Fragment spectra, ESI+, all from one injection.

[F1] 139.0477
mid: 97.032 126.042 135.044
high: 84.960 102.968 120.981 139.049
Likely inorganic or metal-containing ion. RT 1.5 min.

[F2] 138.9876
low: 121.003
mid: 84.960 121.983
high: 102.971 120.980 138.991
Likely inorganic or metal-containing ion. This scan alone may not settle the call. RT 1.3 min.

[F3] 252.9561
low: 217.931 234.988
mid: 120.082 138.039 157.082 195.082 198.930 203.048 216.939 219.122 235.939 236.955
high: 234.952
Likely inorganic or metal-containing ion. RT 1.2 min.

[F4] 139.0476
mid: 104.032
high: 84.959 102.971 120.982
Likely inorganic or metal-containing ion. RT 1.4 min.

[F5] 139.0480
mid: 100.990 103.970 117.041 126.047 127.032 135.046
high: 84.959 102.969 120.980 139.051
Likely inorganic or metal-containing ion. RT 1.5 min.

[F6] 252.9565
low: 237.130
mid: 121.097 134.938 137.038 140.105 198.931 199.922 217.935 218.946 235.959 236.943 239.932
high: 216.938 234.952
Likely inorganic or metal-containing ion. RT 1.3 min.

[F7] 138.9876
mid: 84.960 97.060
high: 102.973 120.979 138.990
Likely inorganic or metal-containing ion. This scan alone may not settle the call. RT 1.3 min.

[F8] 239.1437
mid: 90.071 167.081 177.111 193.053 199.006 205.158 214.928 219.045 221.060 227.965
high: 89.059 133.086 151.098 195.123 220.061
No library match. Candidate ion formulas, none certain: C10H24O4P+ 0.08. Neutral losses: H2S to 205.158. Small ions: 89.059 C4H9O2+. Often a marker: 89.059 (polyethylene glycol unit); isomers are possible. RT 1.3 min.

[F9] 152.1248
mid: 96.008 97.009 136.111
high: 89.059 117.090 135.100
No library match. No formula scored well. Small ions: 135.100 C6H15O3+. RT 1.2 min.

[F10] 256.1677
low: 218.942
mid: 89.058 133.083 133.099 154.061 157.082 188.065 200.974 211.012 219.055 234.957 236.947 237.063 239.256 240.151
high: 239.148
Best ion formula, uncertain: C17H22NO+. The call may need more than this one scan. Some main peaks are unassigned, so the spectrum may be mixed. RT 1.3 min.

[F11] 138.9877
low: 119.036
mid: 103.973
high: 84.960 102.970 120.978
Likely inorganic or metal-containing ion. This scan alone may not settle the call. RT 1.3 min.

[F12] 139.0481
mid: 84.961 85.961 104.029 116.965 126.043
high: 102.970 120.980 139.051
Likely inorganic or metal-containing ion. RT 1.5 min.

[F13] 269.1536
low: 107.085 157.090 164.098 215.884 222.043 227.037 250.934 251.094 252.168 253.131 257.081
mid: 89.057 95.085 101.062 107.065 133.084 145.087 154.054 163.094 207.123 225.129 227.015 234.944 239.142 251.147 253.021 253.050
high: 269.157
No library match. No formula scored well. Neutral losses: CH2O to 239.142. Small ions: 101.062 C5H9O2+. RT 1.5 min.

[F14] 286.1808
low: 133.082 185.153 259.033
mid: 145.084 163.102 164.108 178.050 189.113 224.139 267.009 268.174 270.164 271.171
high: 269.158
Best ion formula, uncertain: C18H24NO2+. This scan alone may not settle the call. RT 1.3 min.

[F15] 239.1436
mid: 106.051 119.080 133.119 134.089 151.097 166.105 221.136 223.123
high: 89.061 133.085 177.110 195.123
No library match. No formula scored well. Small ions: 119.080 C4H11N2O2+, 89.061 C4H9O2+. Often a marker: 89.061 (polyethylene glycol unit); isomers are possible. RT 1.3 min.

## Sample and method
Sample origin: Homo sapiens
MS platform: maXis
Preparation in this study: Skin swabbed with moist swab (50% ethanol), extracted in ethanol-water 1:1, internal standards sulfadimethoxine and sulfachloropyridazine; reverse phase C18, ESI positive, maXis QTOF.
Material: facial skin swab
Method: C18 reverse phase, ESI positive, maXis
Clinical group: healthy
Extract: ethanol-water 1:1
Project: Shiseido skin samples
Keywords: skin, beauty products
